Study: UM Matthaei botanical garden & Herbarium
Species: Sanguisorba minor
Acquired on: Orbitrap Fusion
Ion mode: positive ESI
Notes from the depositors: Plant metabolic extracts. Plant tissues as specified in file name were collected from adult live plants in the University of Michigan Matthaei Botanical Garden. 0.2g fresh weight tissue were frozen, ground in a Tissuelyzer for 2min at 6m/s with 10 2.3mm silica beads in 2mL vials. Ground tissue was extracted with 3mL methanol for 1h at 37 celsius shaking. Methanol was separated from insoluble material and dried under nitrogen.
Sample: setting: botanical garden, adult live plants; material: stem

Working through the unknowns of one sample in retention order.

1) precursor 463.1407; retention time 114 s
243.064:100 301.088:6[C11H18NaO8+] 431.113:11 445.129:57 463.140:69[precursor]
Call: Tentative composition C17H28NaO13+. Another ion of the same compound would help confirm this. Confidence 0.61.

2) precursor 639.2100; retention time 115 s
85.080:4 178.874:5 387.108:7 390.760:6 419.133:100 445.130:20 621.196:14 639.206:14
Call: Tentative formulas, best first: C30H36FO14+, score 0.68; C33H35O13+, score 0.14; C31H37ClN2NaO9+, score 0.11. The first would be C30H35FO14 as [M+H]+. Under C30H36FO14+: peaks explained: 621.196 C30H34FO13+, 445.130 C23H22FO8+. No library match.

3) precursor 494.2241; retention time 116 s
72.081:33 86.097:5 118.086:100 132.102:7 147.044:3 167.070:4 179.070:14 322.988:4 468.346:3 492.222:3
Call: Low-mass fragments fit 118.086 C5H12NO2+, 86.097 C5H12N+, 72.081 C4H10N+. Tentative formulas, best first: C21H36NO12+, score 0.86. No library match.

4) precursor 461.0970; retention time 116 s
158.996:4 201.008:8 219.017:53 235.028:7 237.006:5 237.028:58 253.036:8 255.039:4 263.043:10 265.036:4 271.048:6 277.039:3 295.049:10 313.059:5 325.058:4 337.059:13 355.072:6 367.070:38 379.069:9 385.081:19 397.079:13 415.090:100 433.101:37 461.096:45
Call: Likely metal adduct ion. Confidence 0.84.

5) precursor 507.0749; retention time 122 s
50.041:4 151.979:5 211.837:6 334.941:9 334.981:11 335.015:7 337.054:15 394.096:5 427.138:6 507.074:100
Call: Composition C20H20NaO14+; not identified further. A better scan would help confirm this.

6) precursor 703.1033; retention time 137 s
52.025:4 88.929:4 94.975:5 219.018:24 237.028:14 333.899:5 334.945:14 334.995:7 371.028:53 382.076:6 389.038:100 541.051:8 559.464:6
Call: Tentative formulas, best first: C29H29NaO17P+, score 0.35; C24H33O20P2+, score 0.23. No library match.

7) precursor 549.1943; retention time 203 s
159.116:3[C12H15+] 268.022:3[C11H8O8+•] 334.937:6 334.978:11 335.078:3 370.166:3 387.141:20[C19H24NaO7+] 549.194:100[precursor]
Call: Tentative composition C25H34NaO12+. Confidence 0.74.

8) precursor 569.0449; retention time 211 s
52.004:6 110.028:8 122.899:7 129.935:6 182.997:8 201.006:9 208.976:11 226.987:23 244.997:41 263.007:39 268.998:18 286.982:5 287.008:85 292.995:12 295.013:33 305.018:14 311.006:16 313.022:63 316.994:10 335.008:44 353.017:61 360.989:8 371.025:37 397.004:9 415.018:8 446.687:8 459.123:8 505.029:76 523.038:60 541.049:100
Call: Precursor loses CO to 541.049, CH2O2 to 523.038, CH2O2 + H2O to 505.029. No confident formula. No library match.

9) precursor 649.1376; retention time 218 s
111.998:4 232.791:5 334.927:14 347.094:100[C12H20NaO10+] 516.402:5 649.136:56[precursor]
Call: Ion C27H30NaO17+, likely [M+Na]+ of C27H30O17; structure open. Confidence 0.70.
Structure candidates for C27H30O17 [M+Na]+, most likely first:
- 0.06 Hypoletin 8-gentiobioside, O=c1cc(-c2ccc(O)c(O)c2)oc2c(OC3OC(COC4OC(CO)C(O)C(O)C4O)C(O)C(O)C3O)c(O)cc(O)c12
- 0.04 O=c1cc(-c2cc(O)c(O)c(OC3OC(COC4OC(CO)C(O)C(O)C4O)C(O)C(O)C3O)c2)oc2cc(O)cc(O)c12
- 0.03 O=c1cc(-c2ccc(O)c(O)c2)oc2cc(OC3OC(COC4OC(CO)C(O)C(O)C4O)C(O)C(O)C3O)c(O)c(O)c12
- 0.03 6-hydroxyluteolin 7-O-laminaribioside, O=c1cc(-c2ccc(O)c(O)c2)oc2cc(OC3OC(CO)C(O)C(OC4OC(CO)C(O)C(O)C4O)C3O)c(O)c(O)c12
- 0.84 something else

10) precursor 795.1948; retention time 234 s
82.917:8 83.034:7 93.878:6 121.005:7 264.956:7 303.752:7 334.903:16 334.937:15[C5H3O17+] 334.979:9 347.096:11 397.661:8 493.153:100[C18H30NaO14+] 746.207:9 795.193:49[precursor]
Call: [M+Na]+ of C33H40O21; a weak lead is CC1OC(Oc2c(-c3ccc(O)c(O)c3)oc3cc(O)cc(O)c3c2=O)C(O)C(O)C1OC1OC(COC2OC(CO)C(O)C(O)C2O)C(O)C(O)C1O or something close to it. Confidence 0.50.
Structure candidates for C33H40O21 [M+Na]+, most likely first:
- 0.15 quercetin-3-O-glc-1-3-rham-1-6-glucoside, CC1OC(OCC2OC(Oc3c(-c4ccc(O)c(O)c4)oc4cc(O)cc(O)c4c3=O)C(O)C(O)C2O)C(O)C(OC2OC(CO)C(O)C(O)C2O)C1O
- 0.07 CC1OC(OCC2OC(Oc3c(-c4ccc(O)c(O)c4)oc4cc(O)cc(O)c4c3=O)C(O)C(O)C2OC2OC(CO)C(O)C(O)C2O)C(O)C(O)C1O
- 0.06 CC1OC(Oc2c(-c3ccc(O)c(O)c3)oc3cc(O)cc(O)c3c2=O)C(O)C(O)C1OC1OC(COC2OC(CO)C(O)C(O)C2O)C(O)C(O)C1O
- 0.05 Peruvianoside III, CC1OC(OCC2OC(Oc3c(-c4ccc(O)c(O)c4)oc4cc(O)cc(O)c4c3=O)C(OC3OC(CO)C(O)C(O)C3O)C(O)C2O)C(O)C(O)C1O
- 0.03 Quercetin 3-(2G-rhamnosylgentiobioside), CC1OC(OC2C(Oc3c(-c4ccc(O)c(O)c4)oc4cc(O)cc(O)c4c3=O)OC(COC3OC(CO)C(O)C(O)C3O)C(O)C2O)C(O)C(O)C1O
- 0.64 something else

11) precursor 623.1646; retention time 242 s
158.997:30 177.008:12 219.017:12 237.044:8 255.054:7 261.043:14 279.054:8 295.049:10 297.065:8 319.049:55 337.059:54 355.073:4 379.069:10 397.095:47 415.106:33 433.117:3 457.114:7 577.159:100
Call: Precursor loses CH2O2 to 577.159. Tentative formulas, best first: C25H37O14P2+, score 0.24. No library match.

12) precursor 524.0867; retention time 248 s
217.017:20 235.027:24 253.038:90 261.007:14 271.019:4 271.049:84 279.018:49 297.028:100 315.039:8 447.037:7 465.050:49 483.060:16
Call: Tentative formulas, best first: C22H22NO12S+, score 0.12. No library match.

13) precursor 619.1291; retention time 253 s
153.018:28[C7H5O4+] 185.042:6[C6H10NaO5+] 317.084:100[C11H18NaO9+] 324.025:3 325.032:6[C15H10NaO7+] 334.887:7 334.923:4 619.127:80[precursor]
Call: [M+Na]+ of C26H28O16; a weak lead is Quercetin 3-sambubioside, O=c1c(OC2OC(CO)C(O)C(O)C2OC2OCC(O)C(O)C2O)c(-c2ccc(O)c(O)c2)oc2cc(O)cc(O)c12 or something close to it. Class: Flavonoids. Confidence 0.51.
Structure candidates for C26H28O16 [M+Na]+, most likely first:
- 0.29 Quercetin 3-sambubioside, O=c1c(OC2OC(CO)C(O)C(O)C2OC2OCC(O)C(O)C2O)c(-c2ccc(O)c(O)c2)oc2cc(O)cc(O)c12
- 0.05 Quercetin-3-O-vicianoside, O=c1c(OC2OC(COC3OCC(O)C(O)C3O)C(O)C(O)C2O)c(-c2ccc(O)c(O)c2)oc2cc(O)cc(O)c12
- 0.66 something else

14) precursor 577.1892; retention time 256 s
60.947:6 61.021:5 65.978:5 82.869:5 82.913:6 125.006:5 141.944:6 185.043:5[C6H10NaO5+] 219.062:21[C10H12NaO4+] 220.071:17[C10H13NaO4+•] 279.926:5 317.330:6 334.826:15 334.861:10 351.050:7 379.043:11 382.123:67[C16H23NaO9+•] 401.669:6 422.408:6 463.924:6 549.514:6 577.190:100[precursor]
Call: Tentative composition C26H34NaO13+. Confidence 0.89.
Structure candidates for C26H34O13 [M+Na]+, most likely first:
- 0.11 COc1cc(C(=O)CCO)ccc1OC(CO)C(O)c1ccc(OC2OC(CO)C(O)C(O)C2O)c(OC)c1
- 0.89 something else

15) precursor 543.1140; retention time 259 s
123.044:11[C7H7O2+] 283.060:3 301.070:3 345.060:4 391.066:100[C18H15O10+] 543.112:21[precursor]
Call: Tentative composition C26H23O13+. Another ion of the same compound would help confirm this. Confidence 0.76.

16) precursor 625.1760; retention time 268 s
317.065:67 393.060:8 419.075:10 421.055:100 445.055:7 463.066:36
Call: Tentative composition C26H34NaO16+. A better scan would help confirm this.
